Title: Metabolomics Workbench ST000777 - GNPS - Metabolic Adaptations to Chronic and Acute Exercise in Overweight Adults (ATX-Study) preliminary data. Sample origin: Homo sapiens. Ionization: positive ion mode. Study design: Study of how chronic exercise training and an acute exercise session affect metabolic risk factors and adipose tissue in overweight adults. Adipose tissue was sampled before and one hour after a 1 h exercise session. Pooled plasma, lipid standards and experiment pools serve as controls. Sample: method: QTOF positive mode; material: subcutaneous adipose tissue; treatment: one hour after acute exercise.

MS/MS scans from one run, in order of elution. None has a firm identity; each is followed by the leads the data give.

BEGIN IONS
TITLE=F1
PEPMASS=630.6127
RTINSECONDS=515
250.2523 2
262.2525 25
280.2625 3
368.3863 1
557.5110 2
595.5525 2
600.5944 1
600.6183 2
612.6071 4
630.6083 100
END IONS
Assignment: Losses from the precursor: H2O to 612.6071. Formula candidates: C42H80NO2+ (score 0.22, explains 66%).

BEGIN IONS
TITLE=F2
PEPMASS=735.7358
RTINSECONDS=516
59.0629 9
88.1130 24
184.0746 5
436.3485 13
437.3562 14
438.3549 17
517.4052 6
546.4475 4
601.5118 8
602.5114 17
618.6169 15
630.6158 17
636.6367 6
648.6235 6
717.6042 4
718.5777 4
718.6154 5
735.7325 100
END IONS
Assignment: Fragments with one fitting formula: 88.1130 C5H14N+.

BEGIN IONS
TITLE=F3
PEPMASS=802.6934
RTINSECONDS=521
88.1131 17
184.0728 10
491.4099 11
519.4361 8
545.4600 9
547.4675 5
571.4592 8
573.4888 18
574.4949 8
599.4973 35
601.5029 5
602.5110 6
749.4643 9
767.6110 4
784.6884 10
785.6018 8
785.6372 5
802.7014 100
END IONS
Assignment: Tentative composition C50H92NO6+. This scan alone may not settle the call.

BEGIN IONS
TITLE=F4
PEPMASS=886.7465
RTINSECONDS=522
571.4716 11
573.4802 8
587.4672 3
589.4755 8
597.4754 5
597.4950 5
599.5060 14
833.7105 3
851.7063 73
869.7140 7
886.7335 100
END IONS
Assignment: Tentative composition C55H100NO7+. This scan alone may not settle the call.

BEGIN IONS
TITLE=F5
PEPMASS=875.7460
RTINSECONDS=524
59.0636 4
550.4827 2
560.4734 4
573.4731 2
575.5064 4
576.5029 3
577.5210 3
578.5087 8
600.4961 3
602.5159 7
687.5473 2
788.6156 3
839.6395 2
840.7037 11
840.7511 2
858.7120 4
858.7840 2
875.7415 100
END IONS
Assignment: Tentative composition C53H99N2O7+. Another ion of the same compound would help confirm this. Confidence 0.67.
Assigned peaks: 875.7415: C53H99N2O7+ precursor; 840.7037: C53H94NO6+ (H2O + NH3 lost); 687.5473: C42H73NO6+•; 602.5159: C38H68NO4+; 577.5210: C37H69O4+; 575.5064: C37H67O4+; 573.4731: C33H65O7+; 550.4827: C34H64NO4+

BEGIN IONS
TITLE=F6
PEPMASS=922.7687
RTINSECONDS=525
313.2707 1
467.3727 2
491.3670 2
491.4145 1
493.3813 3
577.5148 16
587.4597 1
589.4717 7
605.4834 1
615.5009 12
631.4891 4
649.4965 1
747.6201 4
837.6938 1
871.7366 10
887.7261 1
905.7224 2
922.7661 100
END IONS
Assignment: Tentative composition C55H104NO9+.

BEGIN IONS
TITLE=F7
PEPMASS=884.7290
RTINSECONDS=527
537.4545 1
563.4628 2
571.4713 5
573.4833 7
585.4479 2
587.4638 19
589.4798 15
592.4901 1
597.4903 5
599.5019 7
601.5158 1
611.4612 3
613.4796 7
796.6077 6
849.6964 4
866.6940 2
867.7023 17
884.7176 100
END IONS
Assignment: Ion formula C55H98NO7+; adduct and structure open. This scan alone may not settle the call.

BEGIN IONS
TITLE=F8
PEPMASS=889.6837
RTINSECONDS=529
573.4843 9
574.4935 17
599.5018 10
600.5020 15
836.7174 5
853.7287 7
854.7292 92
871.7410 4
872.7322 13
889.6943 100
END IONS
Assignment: Ion formula C55H94NaO7+; adduct and structure open. Another ion of the same compound would help confirm this.

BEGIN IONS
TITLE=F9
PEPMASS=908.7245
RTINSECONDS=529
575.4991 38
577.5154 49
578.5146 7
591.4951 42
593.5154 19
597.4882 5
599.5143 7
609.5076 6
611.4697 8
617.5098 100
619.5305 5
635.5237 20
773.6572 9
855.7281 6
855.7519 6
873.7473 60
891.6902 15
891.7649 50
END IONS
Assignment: Tentative composition C55H99NNaO7+. Another ion of the same compound would help confirm this. Confidence 0.88.
Assigned peaks: 617.5098: C37H70NaO5+; 611.4697: C39H63O5+; 599.5143: C41H68NaO+; 593.5154: C37H69O5+; 591.4951: C35H68NaO5+; 577.5154: C35H70NaO4+; 575.4991: C35H68NaO4+

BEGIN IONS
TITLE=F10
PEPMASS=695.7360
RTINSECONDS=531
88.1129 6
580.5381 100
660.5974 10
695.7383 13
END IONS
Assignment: Reads as inorganic or metal-containing ion. Confidence 0.80.

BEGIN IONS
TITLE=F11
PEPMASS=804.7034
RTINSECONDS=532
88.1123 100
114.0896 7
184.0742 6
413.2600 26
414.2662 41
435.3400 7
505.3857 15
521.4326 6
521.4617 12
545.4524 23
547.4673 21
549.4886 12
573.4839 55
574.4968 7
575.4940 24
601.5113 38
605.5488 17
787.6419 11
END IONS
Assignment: Tentative composition C50H94NO6+. This scan alone may not settle the call.

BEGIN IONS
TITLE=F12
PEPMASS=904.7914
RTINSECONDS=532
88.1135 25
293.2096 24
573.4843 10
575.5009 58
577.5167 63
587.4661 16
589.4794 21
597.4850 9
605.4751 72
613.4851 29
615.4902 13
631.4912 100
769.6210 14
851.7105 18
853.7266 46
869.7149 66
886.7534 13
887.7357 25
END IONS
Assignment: Tentative composition C56H106NO7+.

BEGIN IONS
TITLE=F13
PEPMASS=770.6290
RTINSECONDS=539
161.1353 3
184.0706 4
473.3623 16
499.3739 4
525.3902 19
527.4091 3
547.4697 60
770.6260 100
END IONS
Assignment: Tentative composition C48H84NO6+.
Assigned peaks: 770.6260: C48H84NO6+ precursor; 547.4697: C35H63O4+; 527.4091: C34H55O4+; 473.3623: C30H49O4+

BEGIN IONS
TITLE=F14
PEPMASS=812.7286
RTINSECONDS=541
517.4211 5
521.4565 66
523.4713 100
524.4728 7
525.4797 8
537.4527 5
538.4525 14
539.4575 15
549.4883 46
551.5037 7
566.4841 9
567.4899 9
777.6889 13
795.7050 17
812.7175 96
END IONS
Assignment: Tentative composition C49H98NO7+.

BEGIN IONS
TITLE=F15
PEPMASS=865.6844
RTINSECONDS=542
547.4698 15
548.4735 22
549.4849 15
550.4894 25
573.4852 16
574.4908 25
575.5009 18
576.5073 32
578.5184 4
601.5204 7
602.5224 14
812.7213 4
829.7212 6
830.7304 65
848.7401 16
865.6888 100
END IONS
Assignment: Tentative composition C53H94NaO7+. Another ion of the same compound would help confirm this. Confidence 0.90.

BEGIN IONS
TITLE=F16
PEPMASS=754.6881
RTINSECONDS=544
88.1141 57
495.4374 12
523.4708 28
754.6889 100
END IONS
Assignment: Ion formula C46H92NO6+; adduct and structure open. This scan alone may not settle the call.

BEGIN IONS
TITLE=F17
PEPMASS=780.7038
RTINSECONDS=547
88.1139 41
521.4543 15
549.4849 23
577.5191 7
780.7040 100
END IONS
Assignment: Ion formula C48H94NO6+; adduct and structure open. Confidence 0.97.
Assigned peaks: 780.7040: C48H94NO6+ precursor; 577.5191: C37H69O4+; 549.4849: C35H65O4+; 521.4543: C33H61O4+

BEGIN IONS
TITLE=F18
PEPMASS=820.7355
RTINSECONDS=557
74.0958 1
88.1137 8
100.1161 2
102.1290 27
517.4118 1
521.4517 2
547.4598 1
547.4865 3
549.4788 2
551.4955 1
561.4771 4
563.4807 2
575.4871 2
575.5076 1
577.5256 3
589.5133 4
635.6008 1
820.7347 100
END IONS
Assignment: Tentative composition C51H98NO6+.

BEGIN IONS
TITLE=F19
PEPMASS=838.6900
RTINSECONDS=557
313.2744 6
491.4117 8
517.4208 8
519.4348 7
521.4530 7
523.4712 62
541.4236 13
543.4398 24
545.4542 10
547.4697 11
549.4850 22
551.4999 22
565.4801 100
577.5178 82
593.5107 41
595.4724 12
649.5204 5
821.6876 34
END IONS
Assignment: Tentative composition C53H92NO6+. Confidence 0.87.
Assigned peaks: 821.6876: C53H91NO5+•; 649.5204: C43H69O4+; 595.4724: C39H63O4+; 577.5178: C37H69O4+; 565.4801: C35H65O5+; 549.4850: C35H65O4+; 547.4697: C35H63O4+; 545.4542: C35H61O4+; 543.4398: C35H59O4+; 541.4236: C35H57O4+; 523.4712: C33H63O4+; 491.4117: C31H55O4+; 313.2744: C19H37O3+

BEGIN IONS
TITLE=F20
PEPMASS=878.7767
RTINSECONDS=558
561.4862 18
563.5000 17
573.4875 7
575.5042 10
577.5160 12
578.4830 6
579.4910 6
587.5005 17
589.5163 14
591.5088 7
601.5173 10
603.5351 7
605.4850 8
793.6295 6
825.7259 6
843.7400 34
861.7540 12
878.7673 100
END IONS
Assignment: Losses from the precursor: NH3 to 861.7540, H2O + NH3 to 843.7400.

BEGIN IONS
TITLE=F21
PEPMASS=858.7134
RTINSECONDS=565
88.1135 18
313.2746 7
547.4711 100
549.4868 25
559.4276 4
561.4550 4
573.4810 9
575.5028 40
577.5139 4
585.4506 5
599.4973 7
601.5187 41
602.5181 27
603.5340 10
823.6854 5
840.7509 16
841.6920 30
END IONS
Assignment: Tentative composition C53H96NO7+. Likely class: Glycerolipids. Confidence 0.70.
Assigned peaks: 841.6920: C53H93O7+ (NH3 lost); 823.6854: C53H91O6+ (H2O + NH3 lost); 603.5340: C39H71O4+; 601.5187: C39H69O4+; 585.4506: C37H61O5+; 575.5028: C37H67O4+; 549.4868: C35H65O4+; 547.4711: C35H63O4+; 313.2746: C19H37O3+

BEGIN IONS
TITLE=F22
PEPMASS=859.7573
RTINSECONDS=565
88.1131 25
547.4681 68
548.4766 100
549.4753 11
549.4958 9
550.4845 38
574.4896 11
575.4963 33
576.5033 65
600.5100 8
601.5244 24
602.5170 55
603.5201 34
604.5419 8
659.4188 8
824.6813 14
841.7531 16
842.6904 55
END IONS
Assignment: Tentative composition C54H100NO6+. The selected precursor is its M+1 isotope peak.

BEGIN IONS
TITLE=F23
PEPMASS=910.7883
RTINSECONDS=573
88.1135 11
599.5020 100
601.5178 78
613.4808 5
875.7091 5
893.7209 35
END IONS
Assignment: C58H104NO6+; most likely C58H100O6 as [M+NH4]+. No structure assigned. Confidence 0.77.
Assigned peaks: 613.4808: C39H65O5+; 601.5178: C39H69O4+; 599.5020: C39H67O4+

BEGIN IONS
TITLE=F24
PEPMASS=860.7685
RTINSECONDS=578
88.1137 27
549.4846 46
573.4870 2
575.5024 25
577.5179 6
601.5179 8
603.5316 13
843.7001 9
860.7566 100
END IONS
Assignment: Ion formula C54H102NO6+; adduct and structure open.

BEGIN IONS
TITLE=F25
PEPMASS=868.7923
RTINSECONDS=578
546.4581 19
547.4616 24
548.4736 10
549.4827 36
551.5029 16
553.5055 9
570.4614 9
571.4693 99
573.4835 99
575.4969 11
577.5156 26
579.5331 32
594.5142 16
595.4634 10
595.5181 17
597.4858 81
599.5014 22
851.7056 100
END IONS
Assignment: Tentative composition C53H106NO7+. The call may need more than this one scan.
